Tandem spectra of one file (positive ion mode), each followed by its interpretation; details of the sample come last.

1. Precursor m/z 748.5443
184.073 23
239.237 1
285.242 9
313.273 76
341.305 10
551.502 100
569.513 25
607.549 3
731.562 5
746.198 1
Candidate ion formulas, none certain: C40H79NO9P+ (score 0.22, explains 92%). Retention time: 425 s.

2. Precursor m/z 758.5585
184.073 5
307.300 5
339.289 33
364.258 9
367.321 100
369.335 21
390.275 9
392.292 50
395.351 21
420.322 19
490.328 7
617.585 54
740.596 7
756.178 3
Candidate ion formulas, none certain: C45H76NO8+ (score 0.10, explains 93%). Retention time: 494 s.

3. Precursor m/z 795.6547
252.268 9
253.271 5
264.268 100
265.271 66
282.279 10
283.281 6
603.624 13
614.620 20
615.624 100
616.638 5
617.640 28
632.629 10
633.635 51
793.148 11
Tentative composition C47H88NO8+. The selected precursor is its M+1 isotope peak. Retention time: 501 s.

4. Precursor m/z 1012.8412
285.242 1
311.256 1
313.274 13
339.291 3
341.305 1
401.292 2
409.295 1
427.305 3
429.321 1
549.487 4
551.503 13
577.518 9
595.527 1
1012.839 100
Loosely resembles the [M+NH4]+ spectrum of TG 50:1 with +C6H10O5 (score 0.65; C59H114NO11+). Retention time: 580 s.

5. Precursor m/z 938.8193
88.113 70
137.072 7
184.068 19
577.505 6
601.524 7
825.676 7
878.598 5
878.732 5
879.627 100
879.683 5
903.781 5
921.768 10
The ion is C60H108NO6+. This scan alone may not settle the call. Retention time: 593 s.

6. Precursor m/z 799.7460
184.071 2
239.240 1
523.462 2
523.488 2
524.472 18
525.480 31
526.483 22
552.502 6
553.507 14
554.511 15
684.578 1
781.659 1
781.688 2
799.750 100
Tentative composition C48H99N2O6+. This ion alone may not settle the call. Retention time: 621 s.

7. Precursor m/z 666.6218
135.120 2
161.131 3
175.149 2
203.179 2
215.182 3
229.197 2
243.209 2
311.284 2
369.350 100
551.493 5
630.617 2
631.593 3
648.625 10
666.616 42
Likely the lipid CE 18:2 (C45H76O2, [M+NH4]+). This scan alone may not settle the call. Retention time: 647 s.
Annotated peaks: 666.616 = C45H80NO2+ (precursor); 369.350 = C27H45+

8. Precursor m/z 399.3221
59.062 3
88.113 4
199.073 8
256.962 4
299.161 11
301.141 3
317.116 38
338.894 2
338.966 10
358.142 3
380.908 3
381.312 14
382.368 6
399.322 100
Neutral losses: H2O to 381.312. Fragments with one fitting formula: 88.113 C5H14N+. Retention time: 716 s.

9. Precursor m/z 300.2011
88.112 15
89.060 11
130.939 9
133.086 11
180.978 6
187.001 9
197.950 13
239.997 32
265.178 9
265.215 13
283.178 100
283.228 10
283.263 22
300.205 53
Fragments with one fitting formula: 89.060 C4H9O2+, 88.112 C5H14N+. Retention time: 718 s.

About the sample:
Organism or sample type: Mus musculus
Strain: C57BL/6
Treatment: control diet
Time: 16 weeks of age
Material: sciatic nerve
Study: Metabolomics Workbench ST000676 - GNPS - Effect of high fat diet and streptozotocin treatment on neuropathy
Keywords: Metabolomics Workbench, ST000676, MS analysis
